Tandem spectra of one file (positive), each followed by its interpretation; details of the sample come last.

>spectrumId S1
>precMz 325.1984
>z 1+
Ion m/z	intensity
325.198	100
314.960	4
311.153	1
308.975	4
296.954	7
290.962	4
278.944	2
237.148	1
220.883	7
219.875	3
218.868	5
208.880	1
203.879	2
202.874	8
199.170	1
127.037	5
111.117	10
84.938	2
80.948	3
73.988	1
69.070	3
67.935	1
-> C16H30NaO5+; most likely C16H30O5 as [M+Na]+. No structure assigned. Retention 13.8 min. Energy setting: 32.

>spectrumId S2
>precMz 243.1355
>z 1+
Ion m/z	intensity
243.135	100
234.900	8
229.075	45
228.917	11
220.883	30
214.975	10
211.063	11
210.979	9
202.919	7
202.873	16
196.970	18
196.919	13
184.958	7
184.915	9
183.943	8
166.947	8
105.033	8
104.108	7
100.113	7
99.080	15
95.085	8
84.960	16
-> Low-mass fragments fit 104.108 C5H14NO+, 100.113 C6H14N+, 99.080 C6H11O+, 95.085 C7H11+. The spectrum may be mixed. Retention 13.8 min. Energy setting: 32.

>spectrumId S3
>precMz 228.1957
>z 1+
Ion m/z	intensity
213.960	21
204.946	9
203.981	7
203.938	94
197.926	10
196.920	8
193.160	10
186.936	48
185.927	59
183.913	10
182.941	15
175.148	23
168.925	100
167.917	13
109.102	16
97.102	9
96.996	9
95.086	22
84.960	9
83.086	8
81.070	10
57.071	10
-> Ion formula probably C13H26NO2+. The call may need more than this one scan. Much of the strong signal is not assigned to this ion. The spectrum may be mixed. Retention 13.8 min. Energy setting: 32.

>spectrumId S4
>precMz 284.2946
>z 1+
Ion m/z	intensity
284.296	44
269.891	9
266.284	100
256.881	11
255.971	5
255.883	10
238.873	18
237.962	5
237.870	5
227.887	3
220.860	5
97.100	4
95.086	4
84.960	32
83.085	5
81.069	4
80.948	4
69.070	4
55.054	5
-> C18H38NO+; most likely C18H37NO as [M+H]+. No structure assigned. (p = 0.84). Retention 13.8 min. Energy setting: 32.
Peak assignments: 284.296 precursor | 266.284 C18H36N+ (H2O lost) | 97.100 C7H13+ (C11H25NO lost) | 95.086 C7H11+ (C11H27NO lost) | 83.085 C6H11+ | 55.054 C4H7+

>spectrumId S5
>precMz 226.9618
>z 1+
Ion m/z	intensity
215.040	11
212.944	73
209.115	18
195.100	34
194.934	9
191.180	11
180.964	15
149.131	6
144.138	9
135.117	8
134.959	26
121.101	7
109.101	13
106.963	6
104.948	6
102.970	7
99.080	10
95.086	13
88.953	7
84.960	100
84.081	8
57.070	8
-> Unknown. The spectrum may be mixed. Retention 13.8 min. Energy setting: 32.

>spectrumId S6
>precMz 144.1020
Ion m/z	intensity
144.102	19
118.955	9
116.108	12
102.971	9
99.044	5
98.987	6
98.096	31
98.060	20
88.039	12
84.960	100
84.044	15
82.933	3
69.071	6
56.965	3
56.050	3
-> Composition C7H14NO2+; not identified further. Retention 13.8 min. Energy setting: 32.

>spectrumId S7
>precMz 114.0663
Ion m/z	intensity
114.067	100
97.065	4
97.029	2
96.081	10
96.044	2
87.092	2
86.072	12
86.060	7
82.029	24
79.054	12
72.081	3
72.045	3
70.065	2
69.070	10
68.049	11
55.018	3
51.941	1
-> Composition C4H8N3O+; not identified further. The spectrum may be mixed. Retention 13.8 min. Energy setting: 32.

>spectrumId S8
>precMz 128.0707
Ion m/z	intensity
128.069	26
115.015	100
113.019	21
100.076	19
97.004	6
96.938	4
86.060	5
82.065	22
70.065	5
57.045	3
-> Composition C6H10NO2+; not identified further. This scan alone may not settle the call. Much of the strong signal is not assigned to this ion. Retention 13.8 min. Energy setting: 32.

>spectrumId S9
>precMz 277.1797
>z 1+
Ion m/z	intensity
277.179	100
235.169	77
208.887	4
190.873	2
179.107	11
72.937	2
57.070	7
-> Ion formula probably C17H25O3+. This scan alone may not settle the call. (p = 0.81). Retention 13.8 min. Energy setting: 32.
Peak assignments: 277.179 precursor | 235.169 C15H23O2+ (C2H2O lost) | 179.107 C11H15O2+ (C6H10O lost) | 57.070 C4H9+

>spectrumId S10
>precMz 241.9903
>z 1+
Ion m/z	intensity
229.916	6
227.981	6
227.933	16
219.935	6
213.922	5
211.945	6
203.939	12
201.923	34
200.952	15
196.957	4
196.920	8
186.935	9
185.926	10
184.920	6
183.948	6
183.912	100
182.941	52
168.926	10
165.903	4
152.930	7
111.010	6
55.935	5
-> Likely inorganic or metal-containing ion. (p = 0.80). Retention 13.9 min. Energy setting: 32.

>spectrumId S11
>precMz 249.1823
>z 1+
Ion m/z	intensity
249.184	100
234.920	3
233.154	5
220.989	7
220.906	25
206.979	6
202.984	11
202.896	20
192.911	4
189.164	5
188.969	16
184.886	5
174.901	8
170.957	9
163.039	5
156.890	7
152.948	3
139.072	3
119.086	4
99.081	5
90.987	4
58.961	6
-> Likely inorganic or metal-containing ion. (p = 0.80) The spectrum may be mixed. Retention 13.9 min. Energy setting: 32.

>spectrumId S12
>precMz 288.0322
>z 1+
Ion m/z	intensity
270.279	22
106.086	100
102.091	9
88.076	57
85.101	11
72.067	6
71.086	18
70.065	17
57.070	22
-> Low-mass fragments fit 85.101 C6H13+, 71.086 C5H11+, 70.065 C4H8N+, 57.070 C4H9+. The spectrum may be mixed. Retention 13.9 min. Energy setting: 32.

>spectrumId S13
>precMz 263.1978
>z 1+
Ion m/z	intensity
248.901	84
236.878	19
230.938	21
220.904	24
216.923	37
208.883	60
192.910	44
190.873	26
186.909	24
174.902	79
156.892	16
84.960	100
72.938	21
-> Likely inorganic or metal-containing ion. (p = 0.80) The spectrum may be mixed. Retention 13.9 min. Energy setting: 32.

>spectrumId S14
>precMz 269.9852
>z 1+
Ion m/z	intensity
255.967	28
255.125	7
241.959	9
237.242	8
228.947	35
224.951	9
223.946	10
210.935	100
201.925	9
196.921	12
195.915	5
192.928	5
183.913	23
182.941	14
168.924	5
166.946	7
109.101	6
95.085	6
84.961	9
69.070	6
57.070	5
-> Likely inorganic or metal-containing ion. (p = 0.80). Retention 13.9 min. Energy setting: 32.

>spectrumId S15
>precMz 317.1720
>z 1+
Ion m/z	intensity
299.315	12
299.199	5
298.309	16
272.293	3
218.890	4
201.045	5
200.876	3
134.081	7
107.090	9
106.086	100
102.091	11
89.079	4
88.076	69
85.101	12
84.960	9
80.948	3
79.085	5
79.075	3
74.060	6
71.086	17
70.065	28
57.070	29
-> Low-mass fragments fit 134.081 C5H12NO3+, 106.086 C4H12NO2+, 102.091 C5H12NO+, 88.076 C4H10NO+, 85.101 C6H13+, 74.060 C3H8NO+, 71.086 C5H11+, 70.065 C4H8N+, 57.070 C4H9+. The spectrum may be mixed. Retention 13.9 min. Energy setting: 32.

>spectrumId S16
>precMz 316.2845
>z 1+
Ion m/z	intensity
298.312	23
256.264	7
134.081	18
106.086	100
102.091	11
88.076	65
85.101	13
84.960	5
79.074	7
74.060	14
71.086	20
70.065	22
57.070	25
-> C18H38NO3+; most likely C18H37NO3 as [M+H]+. No structure assigned. (p = 0.70) The spectrum may be mixed. Retention 13.9 min. Energy setting: 32.
Peak assignments: 256.264 C16H34NO+ (C2H4O2 lost) | 134.081 C5H12NO3+ (C13H26 lost) | 106.086 C4H12NO2+ | 102.091 C5H12NO+ | 88.076 C4H10NO+ | 85.101 C6H13+ | 74.060 C3H8NO+ | 71.086 C5H11+ | 70.065 C4H8N+ | 57.070 C4H9+
Candidates for C18H37NO3 [M+H]+, with the chance of each: N,N-bis(2-hydroxyethyl)tetradecanamide, CCCCCCCCCCCCCC(=O)N(CCO)CCO, p=25% | not listed, p=75%

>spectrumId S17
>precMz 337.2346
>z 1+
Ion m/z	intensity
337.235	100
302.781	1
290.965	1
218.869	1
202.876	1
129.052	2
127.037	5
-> Ion formula probably C18H34NaO4+. This ion alone may not settle the call. (p = 0.71). Retention 13.9 min. Energy setting: 32.
Peak assignments: 337.235 precursor | 129.052 C4H10NaO3+ | 127.037 C4H8NaO3+

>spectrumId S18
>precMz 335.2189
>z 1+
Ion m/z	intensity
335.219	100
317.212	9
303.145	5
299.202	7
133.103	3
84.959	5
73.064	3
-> Ion formula probably C18H32NaO4+. This scan alone may not settle the call. The spectrum may be mixed. Retention 13.9 min. Energy setting: 32.

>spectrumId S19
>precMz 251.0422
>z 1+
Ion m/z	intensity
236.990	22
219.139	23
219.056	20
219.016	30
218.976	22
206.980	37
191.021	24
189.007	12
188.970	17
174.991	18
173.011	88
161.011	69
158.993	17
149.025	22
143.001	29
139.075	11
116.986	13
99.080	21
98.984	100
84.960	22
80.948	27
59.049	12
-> Likely metal adduct ion. (p = 0.53) The spectrum may be mixed. Retention 13.9 min. Energy setting: 32.

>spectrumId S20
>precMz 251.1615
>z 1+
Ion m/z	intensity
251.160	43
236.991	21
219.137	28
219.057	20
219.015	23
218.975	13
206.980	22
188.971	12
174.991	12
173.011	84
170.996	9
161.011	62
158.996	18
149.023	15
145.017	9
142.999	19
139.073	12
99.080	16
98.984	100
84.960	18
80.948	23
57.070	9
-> Low-mass fragments fit 99.080 C6H11O+, 57.070 C4H9+. The spectrum may be mixed. Retention 13.9 min. Energy setting: 32.

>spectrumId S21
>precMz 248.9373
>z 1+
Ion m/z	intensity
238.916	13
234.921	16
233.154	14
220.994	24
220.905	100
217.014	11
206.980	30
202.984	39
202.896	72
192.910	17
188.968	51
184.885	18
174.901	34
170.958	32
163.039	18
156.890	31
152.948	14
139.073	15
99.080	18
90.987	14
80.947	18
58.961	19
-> Likely inorganic or metal-containing ion. (p = 0.80) The spectrum may be mixed. Retention 13.9 min. Energy setting: 32.

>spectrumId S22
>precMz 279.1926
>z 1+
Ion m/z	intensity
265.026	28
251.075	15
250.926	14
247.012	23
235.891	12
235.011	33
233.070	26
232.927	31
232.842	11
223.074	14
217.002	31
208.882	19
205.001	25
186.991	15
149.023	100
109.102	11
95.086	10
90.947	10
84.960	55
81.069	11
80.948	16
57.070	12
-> Low-mass fragments fit 109.102 C8H13+, 95.086 C7H11+, 81.069 C6H9+, 57.070 C4H9+. The spectrum may be mixed. Retention 13.9 min. Energy setting: 32.

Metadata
Organism or sample type: Homo sapiens
Mass spectrometer: Thermo Q Exactive HF-X Orbitrap
Study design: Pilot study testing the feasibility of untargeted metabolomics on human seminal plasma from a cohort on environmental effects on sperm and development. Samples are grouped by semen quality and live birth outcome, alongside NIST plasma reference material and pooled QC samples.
Clinical group: normal semen quality
Birth outcome: Live birth
Material: seminal plasma
Sample metadata: chromatography: Reversed phase; Acquity UPLC HSS T3 C18 (100 x 2.1mm, 1.8um)
Study: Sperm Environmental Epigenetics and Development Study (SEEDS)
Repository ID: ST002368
